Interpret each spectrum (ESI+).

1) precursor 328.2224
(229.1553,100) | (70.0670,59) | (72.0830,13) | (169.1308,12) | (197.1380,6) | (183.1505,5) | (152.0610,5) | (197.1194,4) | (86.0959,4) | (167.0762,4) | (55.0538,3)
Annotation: Ion formula probably C16H30N3O4+. This spectrum alone may not be enough to confirm it. It comes off at 6.1 min.
Peak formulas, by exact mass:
229.1553: C11H21N2O3+ (C5H9NO lost)
183.1505: C10H19N2O+ (C6H11NO3 lost)
86.0959: C5H12N+

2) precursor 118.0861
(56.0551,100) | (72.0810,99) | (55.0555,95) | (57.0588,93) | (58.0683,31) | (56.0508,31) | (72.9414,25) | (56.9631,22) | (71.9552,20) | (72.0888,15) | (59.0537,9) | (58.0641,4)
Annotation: Ion formula C5H12NO2+; adduct and structure open. It comes off at 6.2 min.

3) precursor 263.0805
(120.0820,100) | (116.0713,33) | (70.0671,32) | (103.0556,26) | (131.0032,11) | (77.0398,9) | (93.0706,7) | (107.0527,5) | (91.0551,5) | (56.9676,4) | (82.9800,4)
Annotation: Low-mass fragments fit 120.0820 C8H10N+, 116.0713 C5H10NO2+, 93.0706 C7H9+, 77.0398 C6H5+. Often a marker: 120.0820 (phenylalanine immonium); isomers are possible. No formula scored well. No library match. It comes off at 6.2 min.

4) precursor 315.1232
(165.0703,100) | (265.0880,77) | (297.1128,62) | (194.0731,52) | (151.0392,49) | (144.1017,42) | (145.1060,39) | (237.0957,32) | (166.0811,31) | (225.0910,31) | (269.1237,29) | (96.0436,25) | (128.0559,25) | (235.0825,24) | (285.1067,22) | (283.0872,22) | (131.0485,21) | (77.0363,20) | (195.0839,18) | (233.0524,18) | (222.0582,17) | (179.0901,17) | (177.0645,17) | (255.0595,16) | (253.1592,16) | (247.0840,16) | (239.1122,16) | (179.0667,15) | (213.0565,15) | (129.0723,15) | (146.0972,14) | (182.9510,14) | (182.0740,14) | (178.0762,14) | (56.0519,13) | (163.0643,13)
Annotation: Mass differences fit H2O to 297.1128. Low-mass fragments fit 146.0972 C10H12N+. No formula scored well. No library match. It comes off at 6.5 min.

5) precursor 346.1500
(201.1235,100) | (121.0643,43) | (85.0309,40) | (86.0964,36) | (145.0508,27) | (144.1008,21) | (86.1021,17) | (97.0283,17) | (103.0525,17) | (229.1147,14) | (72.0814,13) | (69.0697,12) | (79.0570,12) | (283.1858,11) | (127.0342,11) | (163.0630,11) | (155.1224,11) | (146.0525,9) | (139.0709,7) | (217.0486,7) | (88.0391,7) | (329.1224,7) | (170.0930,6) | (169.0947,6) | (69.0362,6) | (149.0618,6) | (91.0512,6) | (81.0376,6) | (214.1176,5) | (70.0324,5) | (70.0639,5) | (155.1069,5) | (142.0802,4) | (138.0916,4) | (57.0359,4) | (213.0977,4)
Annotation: Low-mass fragments fit 88.0391 C3H6NO2+, 86.0964 C5H12N+, 72.0814 C4H10N+, 69.0697 C5H9+. Often a marker: 86.0964 (leucine or isoleucine immonium); isomers are possible. No formula scored well. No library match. It comes off at 6.3 min.

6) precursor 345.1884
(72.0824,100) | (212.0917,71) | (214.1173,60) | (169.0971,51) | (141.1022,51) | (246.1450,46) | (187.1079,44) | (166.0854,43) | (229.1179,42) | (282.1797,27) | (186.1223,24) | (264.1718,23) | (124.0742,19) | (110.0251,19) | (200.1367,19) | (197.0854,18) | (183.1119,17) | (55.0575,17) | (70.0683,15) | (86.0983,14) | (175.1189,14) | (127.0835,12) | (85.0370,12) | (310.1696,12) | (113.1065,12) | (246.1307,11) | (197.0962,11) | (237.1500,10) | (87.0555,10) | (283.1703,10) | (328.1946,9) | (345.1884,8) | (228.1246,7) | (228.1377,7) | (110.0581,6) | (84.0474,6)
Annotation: Low-mass fragments fit 113.1065 C6H13N2+, 87.0555 C3H7N2O+. No formula scored well. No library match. It comes off at 6.3 min.

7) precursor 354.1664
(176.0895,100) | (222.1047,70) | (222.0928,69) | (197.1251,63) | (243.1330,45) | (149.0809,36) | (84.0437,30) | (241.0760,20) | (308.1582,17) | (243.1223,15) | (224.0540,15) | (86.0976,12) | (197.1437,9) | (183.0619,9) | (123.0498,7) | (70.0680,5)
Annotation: Ion formula probably C16H24N3O6+. This ion alone may not settle the call. It comes off at 6.1 min.

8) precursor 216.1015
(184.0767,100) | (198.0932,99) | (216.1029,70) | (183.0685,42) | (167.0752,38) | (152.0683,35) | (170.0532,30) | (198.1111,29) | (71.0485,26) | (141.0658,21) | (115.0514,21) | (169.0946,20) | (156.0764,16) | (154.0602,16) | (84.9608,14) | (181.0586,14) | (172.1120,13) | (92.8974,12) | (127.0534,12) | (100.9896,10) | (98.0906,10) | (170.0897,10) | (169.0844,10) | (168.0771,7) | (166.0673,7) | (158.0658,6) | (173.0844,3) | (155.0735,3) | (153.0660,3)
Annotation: Mass differences fit CH4O to 184.0767, CO2 to 172.1120. Low-mass fragments fit 172.1120 C12H14N+. No formula scored well. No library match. It comes off at 6.2 min.

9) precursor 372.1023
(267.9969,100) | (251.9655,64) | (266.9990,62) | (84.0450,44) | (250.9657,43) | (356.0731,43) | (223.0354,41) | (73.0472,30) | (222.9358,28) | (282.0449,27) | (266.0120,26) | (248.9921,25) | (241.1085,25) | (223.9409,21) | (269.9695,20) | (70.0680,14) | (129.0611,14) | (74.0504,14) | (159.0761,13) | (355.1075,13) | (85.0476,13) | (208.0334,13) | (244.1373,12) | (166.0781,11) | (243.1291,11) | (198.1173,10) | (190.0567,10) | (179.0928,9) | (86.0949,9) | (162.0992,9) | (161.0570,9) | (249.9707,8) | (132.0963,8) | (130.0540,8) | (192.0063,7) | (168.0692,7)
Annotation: Low-mass fragments fit 159.0761 C6H11N2O3+, 84.0450 C4H6NO+. Often a marker: 84.0450 (glutamate or glutamine fragment); isomers are possible. No formula scored well. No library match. It comes off at 6.2 min.

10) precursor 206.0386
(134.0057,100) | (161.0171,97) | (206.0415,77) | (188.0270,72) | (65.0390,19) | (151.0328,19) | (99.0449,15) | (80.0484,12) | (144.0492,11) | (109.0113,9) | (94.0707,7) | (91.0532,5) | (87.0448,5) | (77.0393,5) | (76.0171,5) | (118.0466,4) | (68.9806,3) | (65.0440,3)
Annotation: [M+H]+ of C9H7N3OS; best candidate, uncertain: [1,2,4]triazolo[3,4-b][1,3]benzothiazol-8-ylmethanol, OCc1cccc2sc3nncn3c12. It comes off at 6.2 min.
Ranked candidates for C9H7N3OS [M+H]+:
[1,2,4]triazolo[3,4-b][1,3]benzothiazol-8-ylmethanol, OCc1cccc2sc3nncn3c12 (0.53)
other (0.47)
Peak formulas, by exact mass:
188.0270: C9H6N3S+ (H2O lost)
161.0171: C8H5N2S+ (CH3NO lost)
151.0328: C7H7N2S+ (C2HNO lost)
134.0057: C7H4NS+ (C2H4N2O lost)
109.0113: C6H5S+ (C3H3N3O lost)
91.0532: C7H7+ (C2HN3OS lost)
80.0484: C5H6N+ (C4H2N2OS lost)
77.0393: C6H5+ (C3H3N3OS lost)
65.0390: C5H5+ (C4H3N3OS lost)

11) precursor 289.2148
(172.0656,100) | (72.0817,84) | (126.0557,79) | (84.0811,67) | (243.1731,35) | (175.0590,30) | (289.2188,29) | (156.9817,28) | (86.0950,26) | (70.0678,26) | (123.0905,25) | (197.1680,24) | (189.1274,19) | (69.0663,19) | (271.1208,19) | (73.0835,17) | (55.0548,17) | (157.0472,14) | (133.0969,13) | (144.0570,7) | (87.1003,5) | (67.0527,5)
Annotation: Mass differences fit C2H6O to 243.1731. Low-mass fragments fit 84.0811 C5H10N+, 72.0817 C4H10N+, 55.0548 C4H7+. Often a marker: 84.0811 (lysine or pipecolate immonium); isomers are possible. No formula scored well. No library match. It comes off at 6.5 min.

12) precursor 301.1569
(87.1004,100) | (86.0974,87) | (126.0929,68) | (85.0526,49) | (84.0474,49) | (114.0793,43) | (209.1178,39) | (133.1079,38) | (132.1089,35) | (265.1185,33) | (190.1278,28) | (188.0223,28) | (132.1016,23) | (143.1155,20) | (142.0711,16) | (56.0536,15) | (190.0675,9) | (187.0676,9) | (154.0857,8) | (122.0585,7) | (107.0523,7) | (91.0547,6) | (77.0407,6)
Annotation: Ion formula probably C13H22N3O5+. What was isolated is the M+1 isotope of that ion. It comes off at 6.0 min.

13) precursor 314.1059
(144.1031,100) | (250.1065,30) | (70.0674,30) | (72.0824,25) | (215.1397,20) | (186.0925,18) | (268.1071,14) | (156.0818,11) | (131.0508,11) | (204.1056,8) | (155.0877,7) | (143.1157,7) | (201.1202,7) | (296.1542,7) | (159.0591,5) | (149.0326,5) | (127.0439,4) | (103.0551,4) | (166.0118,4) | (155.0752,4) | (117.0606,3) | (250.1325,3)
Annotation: Low-mass fragments fit 156.0818 C11H10N+, 144.1031 C7H14NO2+. No formula scored well. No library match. It comes off at 6.5 min.

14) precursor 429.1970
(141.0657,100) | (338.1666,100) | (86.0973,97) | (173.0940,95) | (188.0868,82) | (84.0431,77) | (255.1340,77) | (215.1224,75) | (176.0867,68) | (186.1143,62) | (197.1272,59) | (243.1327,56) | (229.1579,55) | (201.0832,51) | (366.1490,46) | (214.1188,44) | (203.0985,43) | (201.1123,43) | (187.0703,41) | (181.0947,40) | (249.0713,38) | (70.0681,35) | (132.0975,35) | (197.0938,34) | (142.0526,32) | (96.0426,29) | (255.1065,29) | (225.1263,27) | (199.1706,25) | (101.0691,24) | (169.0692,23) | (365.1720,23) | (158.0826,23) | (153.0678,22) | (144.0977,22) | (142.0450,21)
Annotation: Low-mass fragments fit 141.0657 C6H9N2O2+, 86.0973 C5H12N+. Often a marker: 86.0973 (leucine or isoleucine immonium); isomers are possible. No formula scored well. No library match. It comes off at 6.4 min.

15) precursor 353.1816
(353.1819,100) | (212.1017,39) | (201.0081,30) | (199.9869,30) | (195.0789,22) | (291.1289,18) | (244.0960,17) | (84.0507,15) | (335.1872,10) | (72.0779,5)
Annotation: Ion formula C16H25N4O5+; adduct and structure open. This ion alone may not settle the call. It comes off at 6.1 min.

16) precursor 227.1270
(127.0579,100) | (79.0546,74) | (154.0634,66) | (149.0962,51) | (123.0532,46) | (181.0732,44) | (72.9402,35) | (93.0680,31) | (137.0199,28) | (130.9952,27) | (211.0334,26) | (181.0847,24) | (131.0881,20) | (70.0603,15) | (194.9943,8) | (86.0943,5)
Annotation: Mass differences fit C2H6O to 181.0847. Low-mass fragments fit 79.0546 C6H7+. No formula scored well. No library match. It comes off at 6.4 min.

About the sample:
Source given for the study: vinegar
Acquired on: Agilent 5977B,  TripleTOF5600
Material: commercial vinegar
Data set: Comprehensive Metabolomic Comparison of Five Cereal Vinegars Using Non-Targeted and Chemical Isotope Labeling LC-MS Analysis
Tags: GC-MS, LC-MS
